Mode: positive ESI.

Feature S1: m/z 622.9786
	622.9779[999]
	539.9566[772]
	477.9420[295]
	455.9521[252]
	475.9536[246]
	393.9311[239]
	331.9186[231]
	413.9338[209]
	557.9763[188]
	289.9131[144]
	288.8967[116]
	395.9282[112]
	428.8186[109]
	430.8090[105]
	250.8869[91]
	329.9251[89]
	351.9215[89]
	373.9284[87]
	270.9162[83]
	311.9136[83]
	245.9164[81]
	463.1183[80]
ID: Likely inorganic or metal-containing ion. Estimated probability 0.65. Eluted at 1.2 min.

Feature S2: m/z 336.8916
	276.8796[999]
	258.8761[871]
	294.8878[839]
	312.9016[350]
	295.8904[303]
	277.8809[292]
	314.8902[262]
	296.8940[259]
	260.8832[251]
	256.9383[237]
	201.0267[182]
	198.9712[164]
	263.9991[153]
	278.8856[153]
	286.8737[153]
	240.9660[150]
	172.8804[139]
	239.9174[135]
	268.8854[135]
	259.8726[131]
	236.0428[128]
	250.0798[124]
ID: Likely inorganic or metal-containing ion. Estimated probability 0.65. Eluted at 1.3 min.

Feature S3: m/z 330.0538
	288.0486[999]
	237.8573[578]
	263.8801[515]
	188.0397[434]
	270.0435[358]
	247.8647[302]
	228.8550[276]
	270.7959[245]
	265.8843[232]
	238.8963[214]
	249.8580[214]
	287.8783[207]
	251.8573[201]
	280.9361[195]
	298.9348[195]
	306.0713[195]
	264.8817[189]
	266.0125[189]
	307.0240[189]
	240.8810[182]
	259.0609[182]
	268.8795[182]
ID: Likely inorganic or metal-containing ion. Estimated probability 0.65. Eluted at 1.3 min.

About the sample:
Species: Cyanobacteria
Acquired on: microTOF LC
Preparation in this study: Crude extracts and 75% and 100% MeOH fractions after C8 chromatography; analysed by LC-MS on a microTOF LC instrument.
Study design: Extracts of freshwater cyanobacteria strains from a culture collection were profiled by LC-MS. Crude extracts and selected fractions (75% and 100% MeOH) after C8 chromatography were analysed. No explicit comparison is designed.
Method: microTOF LC
Setting: freshwater
Material: culture extract
Dataset: Freshwater Cyanobacteria Crudes and Fractions University of Hawaii at Manoa
